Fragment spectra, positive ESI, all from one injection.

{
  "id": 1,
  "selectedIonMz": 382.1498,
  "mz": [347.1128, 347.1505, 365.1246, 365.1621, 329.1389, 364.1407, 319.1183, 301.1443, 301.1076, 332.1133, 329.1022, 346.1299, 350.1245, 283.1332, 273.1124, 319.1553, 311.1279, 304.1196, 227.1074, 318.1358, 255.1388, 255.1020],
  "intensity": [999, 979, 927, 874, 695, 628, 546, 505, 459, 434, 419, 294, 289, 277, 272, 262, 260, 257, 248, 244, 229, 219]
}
Neutral losses: NH3 to 365.1246, CH4O to 350.1245, H2O + NH3 to 347.1128, 2 H2O to 346.1299. Elutes at 235 s.

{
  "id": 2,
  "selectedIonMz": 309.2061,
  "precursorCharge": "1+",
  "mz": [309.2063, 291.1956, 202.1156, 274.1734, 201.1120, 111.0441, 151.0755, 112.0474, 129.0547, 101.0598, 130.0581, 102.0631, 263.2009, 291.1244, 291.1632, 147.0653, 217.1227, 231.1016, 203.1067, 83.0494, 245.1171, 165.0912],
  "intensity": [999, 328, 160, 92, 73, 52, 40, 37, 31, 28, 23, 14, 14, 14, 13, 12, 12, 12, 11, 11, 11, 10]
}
Ion formula probably C18H29O4+. This spectrum alone may not be enough to confirm it. Confidence 0.64. Elutes at 348 s.
Peak assignments: 101.0598 = C5H9O2+; 111.0441 = C6H7O2+; 129.0547 = C6H9O3+; 151.0755 = C9H11O2+; 201.1120 = C10H17O4+; 263.2009 = C17H27O2+ (loss of CH2O2); 291.1956 = C18H27O3+ (loss of H2O); 309.2063 = precursor

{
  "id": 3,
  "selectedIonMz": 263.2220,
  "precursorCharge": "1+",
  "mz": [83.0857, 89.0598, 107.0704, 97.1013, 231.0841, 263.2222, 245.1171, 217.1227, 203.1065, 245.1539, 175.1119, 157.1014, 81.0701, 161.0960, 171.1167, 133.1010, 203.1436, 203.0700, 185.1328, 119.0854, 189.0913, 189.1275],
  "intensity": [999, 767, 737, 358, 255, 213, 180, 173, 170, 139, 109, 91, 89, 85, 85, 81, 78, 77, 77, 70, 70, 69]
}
Likely formula C14H30O4 ([M+H]+, ion C14H31O4+). Confidence 0.85. Elutes at 425 s.
Peak assignments: 81.0701 = C6H9+; 83.0857 = C6H11+; 97.1013 = C7H13+; 107.0704 = C4H11O3+; 119.0854 = C9H11+; 133.1010 = C10H13+; 263.2222 = precursor

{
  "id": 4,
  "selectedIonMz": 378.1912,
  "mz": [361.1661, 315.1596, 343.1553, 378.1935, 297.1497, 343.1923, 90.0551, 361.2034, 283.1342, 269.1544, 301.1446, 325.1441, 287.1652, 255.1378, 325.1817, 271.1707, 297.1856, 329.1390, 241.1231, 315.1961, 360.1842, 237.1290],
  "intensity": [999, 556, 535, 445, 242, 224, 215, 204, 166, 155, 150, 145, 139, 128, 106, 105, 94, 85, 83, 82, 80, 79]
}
Composition C20H28NO6+; not identified further. Confidence 1.00. Elutes at 441 s.
Peak assignments: 241.1231 = C16H17O2+; 255.1378 = C17H19O2+; 269.1544 = C18H21O2+; 283.1342 = C18H19O3+ (loss of C2H9NO3); 287.1652 = C18H23O3+ (loss of C2H5NO3); 297.1497 = C19H21O3+ (loss of CH7NO3); 301.1446 = C18H21O4+ (loss of C2H7NO2); 315.1596 = C19H23O4+ (loss of CH5NO2); 325.1441 = C20H21O4+ (loss of 2 H2O + NH3); 329.1390 = C19H21O5+ (loss of CH7NO); 343.1553 = C20H23O5+ (loss of H2O + NH3); 378.1935 = precursor

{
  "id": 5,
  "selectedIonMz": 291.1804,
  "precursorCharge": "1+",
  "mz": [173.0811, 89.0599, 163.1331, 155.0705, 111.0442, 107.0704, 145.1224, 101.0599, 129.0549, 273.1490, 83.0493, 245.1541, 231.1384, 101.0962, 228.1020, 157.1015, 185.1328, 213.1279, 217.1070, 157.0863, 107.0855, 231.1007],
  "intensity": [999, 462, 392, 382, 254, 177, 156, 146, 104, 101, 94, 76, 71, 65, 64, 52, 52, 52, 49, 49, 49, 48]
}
Tentatively 6-[2-(2-butoxyethoxy)ethoxy]-6-oxohexanoic acid, CCCCOCCOCCOC(=O)CCCCC(=O)O or a related isomer (C14H26O6, [M+H]+). Confidence 0.50. Elutes at 445 s.
Peak assignments: 83.0493 = C5H7O+; 89.0599 = C4H9O2+; 101.0599 = C5H9O2+; 101.0962 = C6H13O+; 107.0704 = C4H11O3+; 107.0855 = C8H11+; 111.0442 = C6H7O2+; 129.0549 = C6H9O3+; 145.1224 = C8H17O2+; 155.0705 = C8H11O3+; 157.0863 = C8H13O3+; 157.1015 = C12H13+; 163.1331 = C8H19O3+; 173.0811 = C8H13O4+; 217.1070 = C10H17O5+ (loss of C4H10O)
Candidates for C14H26O6 [M+H]+, with the chance of each: 6-[2-(2-butoxyethoxy)ethoxy]-6-oxohexanoic acid, CCCCOCCOCCOC(=O)CCCCC(=O)O (0.20); something else (0.80)

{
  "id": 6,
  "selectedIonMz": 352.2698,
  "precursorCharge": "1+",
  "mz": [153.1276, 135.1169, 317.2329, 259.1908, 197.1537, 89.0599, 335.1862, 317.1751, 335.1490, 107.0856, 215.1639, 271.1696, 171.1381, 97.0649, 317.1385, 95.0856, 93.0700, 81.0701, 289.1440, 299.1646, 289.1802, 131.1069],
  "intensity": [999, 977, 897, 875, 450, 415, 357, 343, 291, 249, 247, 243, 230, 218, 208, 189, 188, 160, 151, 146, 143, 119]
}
Ion formula probably C17H38NO6+. Confidence 0.57. Elutes at 452 s.
Peak assignments: 81.0701 = C6H9+; 89.0599 = C4H9O2+; 93.0700 = C7H9+; 95.0856 = C7H11+; 97.0649 = C6H9O+; 107.0856 = C8H11+; 131.1069 = C7H15O2+; 135.1169 = C10H15+; 153.1276 = C10H17O+; 171.1381 = C10H19O2+; 259.1908 = C14H27O4+ (loss of C3H11NO2); 317.2329 = C17H33O5+ (loss of H2O + NH3)

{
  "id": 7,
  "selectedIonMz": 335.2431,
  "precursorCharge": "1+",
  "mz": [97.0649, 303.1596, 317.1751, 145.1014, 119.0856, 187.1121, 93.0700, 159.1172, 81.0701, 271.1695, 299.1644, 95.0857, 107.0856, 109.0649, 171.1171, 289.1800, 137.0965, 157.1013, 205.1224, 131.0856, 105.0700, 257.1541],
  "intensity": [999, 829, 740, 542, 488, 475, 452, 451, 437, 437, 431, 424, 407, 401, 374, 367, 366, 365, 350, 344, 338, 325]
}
Low-mass fragments fit 131.0856 C10H11+, 119.0856 C9H11+, 109.0649 C7H9O+, 107.0856 C8H11+, 105.0700 C8H9+, 97.0649 C6H9O+, 95.0857 C7H11+, 93.0700 C7H9+, 81.0701 C6H9+. Elutes at 453 s.

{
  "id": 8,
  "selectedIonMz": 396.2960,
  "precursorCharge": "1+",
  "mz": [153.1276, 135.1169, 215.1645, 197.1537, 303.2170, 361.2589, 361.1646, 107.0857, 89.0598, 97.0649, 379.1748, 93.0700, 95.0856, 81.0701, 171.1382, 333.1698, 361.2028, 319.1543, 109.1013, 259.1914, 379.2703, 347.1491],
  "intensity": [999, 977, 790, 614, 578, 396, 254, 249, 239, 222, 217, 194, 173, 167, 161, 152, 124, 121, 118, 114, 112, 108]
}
Tentative formulas, best first: C19H42NO7+ (78% of fragment height). Top candidate: [M+NH4]+ of C19H38O7. Under C19H42NO7+: peaks explained: 379.2703 C19H39O7+, 361.2589 C19H37O6+, 303.2170 C16H31O5+, 215.1645 C12H23O3+, 197.1537 C12H21O2+, 171.1382 C10H19O2+, 153.1276 C10H17O+, 135.1169 C10H15+, 109.1013 C8H13+, 107.0857 C8H11+, 97.0649 C6H9O+, 95.0856 C7H11+, 93.0700 C7H9+, 89.0598 C4H9O2+, 81.0701 C6H9+. Neutral losses: NH3 to 379.2703, H2O + NH3 to 361.2589. Elutes at 456 s.

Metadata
Source given for the study: Ocean Environmental Samples
Instrument: Q Exactive
Method: Q Exactive
Study: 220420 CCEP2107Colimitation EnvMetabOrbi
Tags: Ocean
